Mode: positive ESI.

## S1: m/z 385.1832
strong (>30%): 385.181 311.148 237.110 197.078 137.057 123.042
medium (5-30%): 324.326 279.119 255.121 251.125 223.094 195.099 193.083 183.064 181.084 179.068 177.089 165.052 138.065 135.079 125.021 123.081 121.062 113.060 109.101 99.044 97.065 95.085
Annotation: Ion formula probably C17H30NaO8+. Confidence 0.62. Observed at 10.1 min.
Peaks:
- 95.085 = C7H11+
- 97.065 = C6H9O+
- 99.044 = C5H7O2+
- 109.101 = C8H13+
- 113.060 = C6H9O2+
- 121.062 = C6H10NaO+
- 123.042 = C5H8NaO2+
- 123.081 = C8H11O+
- 125.021 = C4H6NaO3+
- 135.079 = C7H12NaO+
- 137.057 = C6H10NaO2+
- 165.052 = C7H10NaO3+
- 177.089 = C9H14NaO2+
- 179.068 = C8H12NaO3+
- 181.084 = C8H14NaO3+
- 183.064 = C7H12NaO4+
- 193.083 = C9H14NaO3+
- 195.099 = C9H16NaO3+
- 197.078 = C8H14NaO4+
- 223.094 = C10H16NaO4+
- 237.110 = C11H18NaO4+
- 251.125 = C12H20NaO4+
- 255.121 = C11H20NaO5+
- 385.181 = C17H30NaO8+ (precursor)

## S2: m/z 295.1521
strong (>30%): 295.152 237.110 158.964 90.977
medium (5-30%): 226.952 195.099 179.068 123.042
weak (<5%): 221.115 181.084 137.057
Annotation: Ion formula probably C14H24NaO5+. Observed at 10.1 min.

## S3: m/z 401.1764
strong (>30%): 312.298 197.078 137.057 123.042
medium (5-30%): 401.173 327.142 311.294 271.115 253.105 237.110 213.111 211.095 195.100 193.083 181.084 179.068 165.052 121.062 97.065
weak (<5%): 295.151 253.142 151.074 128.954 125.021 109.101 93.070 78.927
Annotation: Ion formula probably C17H30NaO9+. This scan alone may not settle the call. Confidence 0.67. Observed at 10.1 min.
Peaks:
- 97.065 = C6H9O+
- 109.101 = C8H13+
- 121.062 = C6H10NaO+
- 123.042 = C5H8NaO2+
- 125.021 = C4H6NaO3+
- 137.057 = C6H10NaO2+
- 151.074 = C7H12NaO2+
- 165.052 = C7H10NaO3+
- 179.068 = C8H12NaO3+
- 181.084 = C8H14NaO3+
- 193.083 = C9H14NaO3+
- 195.100 = C9H16NaO3+
- 197.078 = C8H14NaO4+
- 211.095 = C9H16NaO4+
- 213.111 = C9H18NaO4+
- 237.110 = C11H18NaO4+
- 253.105 = C11H18NaO5+
- 271.115 = C11H20NaO6+
- 295.151 = C14H24NaO5+
- 327.142 = C14H24NaO7+ loss of C3H6O2

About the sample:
Organism: Escherichia coli
Acquired on: Q Exactive
Preparation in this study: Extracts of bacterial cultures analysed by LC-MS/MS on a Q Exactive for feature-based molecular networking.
Strain: Nissle
Dataset: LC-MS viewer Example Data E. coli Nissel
